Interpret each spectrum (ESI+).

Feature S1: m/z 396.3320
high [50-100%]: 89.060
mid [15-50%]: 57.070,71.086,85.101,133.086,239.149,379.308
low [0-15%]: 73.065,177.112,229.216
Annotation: Tentatively 2-[2-[2-[2-(2-decoxyethoxy)ethoxy]ethoxy]ethoxy]ethanol, CCCCCCCCCCOCCOCCOCCOCCOCCO or a related isomer (C20H42O6, [M+NH4]+). Class: Organooxygen compounds. (p = 0.53). Elutes at 381 s.
Annotated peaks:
57.070 C4H9+
71.086 C5H11+
85.101 C6H13+
89.060 C4H9O2+
133.086 C6H13O3+
177.112 C8H17O4+
239.149 C10H23O6+ (loss of C10H23N)
Possible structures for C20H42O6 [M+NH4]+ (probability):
2-[2-[2-[2-(2-decoxyethoxy)ethoxy]ethoxy]ethoxy]ethanol, CCCCCCCCCCOCCOCCOCCOCCOCCO, p=53%
CCCCC(C)CCCCOCCOCCOCCOCCOCCO, p=6%
CCCCCCC(C)CCOCCOCCOCCOCCOCCO, p=5%
CC(C)CCCCCCCOCCOCCOCCOCCOCCO, p=4%
CCCCCC(C)CCCOCCOCCOCCOCCOCCO, p=4%
not listed, p=28%

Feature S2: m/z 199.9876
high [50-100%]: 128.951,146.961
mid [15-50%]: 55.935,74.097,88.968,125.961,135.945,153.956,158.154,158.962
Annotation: Reads as inorganic or metal-containing ion. (p = 0.80). Elutes at 379 s.

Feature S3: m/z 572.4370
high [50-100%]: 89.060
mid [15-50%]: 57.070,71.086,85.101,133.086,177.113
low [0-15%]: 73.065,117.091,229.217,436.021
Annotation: Tentatively CCCCCCCCCCOCCOCCOCCOCCOCCOCCOCCOCCOCCO or a related isomer (C28H58O10, [M+NH4]+). Class: Organooxygen compounds. (p = 0.53). Elutes at 380 s.
Annotated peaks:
57.070 C4H9+
71.086 C5H11+
73.065 C4H9O+
85.101 C6H13+
89.060 C4H9O2+
133.086 C6H13O3+
177.113 C8H17O4+
229.217 C14H29O2+
Possible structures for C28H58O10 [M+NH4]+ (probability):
CCCCCCCCCCOCCOCCOCCOCCOCCOCCOCCOCCOCCO, p=53%
CC(C)CCCCCCCOCCOCCOCCOCCOCCOCCOCCOCCOCCO, p=4%
not listed, p=43%

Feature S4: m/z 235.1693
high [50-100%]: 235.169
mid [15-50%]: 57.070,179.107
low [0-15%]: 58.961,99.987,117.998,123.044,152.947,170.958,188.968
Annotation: Likely 3,5-Ditert-butyl-4-hydroxybenzaldehyde, CC(C)(C)c1cc(C=O)cc(C(C)(C)C)c1O (C15H22O2, [M+H]+). A better scan would help confirm this. (p = 0.82). Elutes at 379 s.
Annotated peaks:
57.070 C4H9+ (*C(C)(C)C)
179.107 C11H15O2+ (*c1cc(C=O)cc(C(C)(C)C)c1O)
235.169 precursor
Possible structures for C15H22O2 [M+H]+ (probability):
3,5-Ditert-butyl-4-hydroxybenzaldehyde, CC(C)(C)c1cc(C=O)cc(C(C)(C)C)c1O, p=82%
3,5-Di-tert-butylsalicylaldehyde, CC(C)(C)c1cc(C=O)c(O)c(C(C)(C)C)c1, p=6%
not listed, p=12%

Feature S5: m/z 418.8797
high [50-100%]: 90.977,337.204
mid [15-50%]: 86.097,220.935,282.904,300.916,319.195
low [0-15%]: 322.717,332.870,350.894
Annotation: Reads as inorganic or metal-containing ion. (p = 0.80). Elutes at 383 s.

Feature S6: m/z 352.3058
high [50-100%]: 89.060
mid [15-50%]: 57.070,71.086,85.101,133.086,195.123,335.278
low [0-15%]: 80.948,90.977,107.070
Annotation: Tentatively 2-[2-[2-(2-decoxyethoxy)ethoxy]ethoxy]ethanol, CCCCCCCCCCOCCOCCOCCOCCO or a related isomer (C18H38O5, [M+NH4]+). (p = 0.62). Elutes at 381 s.
Annotated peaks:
57.070 C4H9+
71.086 C5H11+
85.101 C6H13+
107.070 C4H11O3+
195.123 C8H19O5+ (loss of C10H23N)
335.278 C18H39O5+ (loss of NH3)
Possible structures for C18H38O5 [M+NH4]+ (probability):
2-[2-[2-(2-decoxyethoxy)ethoxy]ethoxy]ethanol, CCCCCCCCCCOCCOCCOCCOCCO, p=62%
2-[2-[2-[2-(8-methylnonoxy)ethoxy]ethoxy]ethoxy]ethanol, CC(C)CCCCCCCOCCOCCOCCOCCO, p=7%
not listed, p=31%

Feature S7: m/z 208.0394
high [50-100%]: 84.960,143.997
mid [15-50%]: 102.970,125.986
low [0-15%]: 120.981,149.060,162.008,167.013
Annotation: Reads as calcium adduct ion (CaC7H10N3O2+). (p = 0.80). Elutes at 384 s.

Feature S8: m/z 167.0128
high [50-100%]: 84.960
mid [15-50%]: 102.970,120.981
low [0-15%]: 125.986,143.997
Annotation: Reads as inorganic or metal-containing ion. (p = 0.80). Elutes at 389 s.

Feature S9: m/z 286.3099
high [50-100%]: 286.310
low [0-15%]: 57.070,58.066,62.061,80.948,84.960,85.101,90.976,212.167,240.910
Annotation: The ion is C18H40NO+. A better scan would help confirm this. Elutes at 386 s.

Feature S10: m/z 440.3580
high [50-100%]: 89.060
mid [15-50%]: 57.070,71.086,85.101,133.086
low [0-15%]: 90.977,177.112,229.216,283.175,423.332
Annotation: Tentatively CCCCCCCCCCOCCOCCOCCOCCOCCOCCO or a related isomer (C22H46O7, [M+NH4]+). (p = 0.64). Elutes at 381 s.
Annotated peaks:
57.070 C4H9+
71.086 C5H11+
85.101 C6H13+
89.060 C4H9O2+
133.086 C6H13O3+
177.112 C8H17O4+
229.216 C14H29O2+
283.175 C12H27O7+ (loss of C10H23N)
423.332 C22H47O7+ (loss of NH3)
Possible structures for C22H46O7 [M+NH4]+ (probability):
CCCCCCCCCCOCCOCCOCCOCCOCCOCCO, p=64%
CC(C)CCCCCCCOCCOCCOCCOCCOCCOCCO, p=6%
not listed, p=30%

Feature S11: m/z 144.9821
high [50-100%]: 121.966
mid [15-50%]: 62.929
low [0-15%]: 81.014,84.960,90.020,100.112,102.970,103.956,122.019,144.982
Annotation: Reads as inorganic or metal-containing ion. (p = 0.80). Elutes at 379 s.

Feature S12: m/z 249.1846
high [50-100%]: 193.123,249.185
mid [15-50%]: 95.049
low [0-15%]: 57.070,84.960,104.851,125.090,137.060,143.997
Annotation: Likely 3',5'-Bis(tert-butyl)-4'-hydroxyacetophenone, CC(=O)c1cc(C(C)(C)C)c(O)c(C(C)(C)C)c1 (C16H24O2, [M+H]+). (p = 0.76). Elutes at 382 s.
Annotated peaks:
57.070 C4H9+ (*C(C)(C)C)
95.049 C6H7O+ (loss of C10H18O)
137.060 C8H9O2+ (loss of C8H16)
193.123 C12H17O2+ (*c1cc(C(C)=O)cc(C(C)(C)C)c1O)
249.185 precursor
Possible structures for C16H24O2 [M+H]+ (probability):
3',5'-Bis(tert-butyl)-4'-hydroxyacetophenone, CC(=O)c1cc(C(C)(C)C)c(O)c(C(C)(C)C)c1, p=76%
1-(3,5-dibutyl-4-hydroxyphenyl)ethanone, CCCCc1cc(C(C)=O)cc(CCCC)c1O, p=5%
not listed, p=19%

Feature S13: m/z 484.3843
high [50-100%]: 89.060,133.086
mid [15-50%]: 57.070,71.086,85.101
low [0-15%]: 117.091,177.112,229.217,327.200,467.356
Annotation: Tentatively CCCCCCCCCCOCCOCCOCCOCCOCCOCCOCCO or a related isomer (C24H50O8, [M+NH4]+). (p = 0.68). Elutes at 381 s.
Annotated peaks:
57.070 C4H9+
71.086 C5H11+
85.101 C6H13+
89.060 C4H9O2+
117.091 C6H13O2+
133.086 C6H13O3+
177.112 C8H17O4+
229.217 C14H29O2+
327.200 C14H31O8+ (loss of C10H23N)
467.356 C24H51O8+ (loss of NH3)
Possible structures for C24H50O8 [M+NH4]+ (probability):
CCCCCCCCCCOCCOCCOCCOCCOCCOCCOCCO, p=68%
not listed, p=32%

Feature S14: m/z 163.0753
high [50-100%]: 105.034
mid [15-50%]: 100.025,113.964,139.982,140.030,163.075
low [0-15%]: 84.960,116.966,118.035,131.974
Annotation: The ion is C10H11O2+. Elutes at 392 s.

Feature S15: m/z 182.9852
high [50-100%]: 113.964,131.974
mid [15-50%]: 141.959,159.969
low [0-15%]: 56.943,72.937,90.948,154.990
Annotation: Reads as inorganic or metal-containing ion. (p = 0.80). Elutes at 389 s.

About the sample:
This injection: a blank or control run
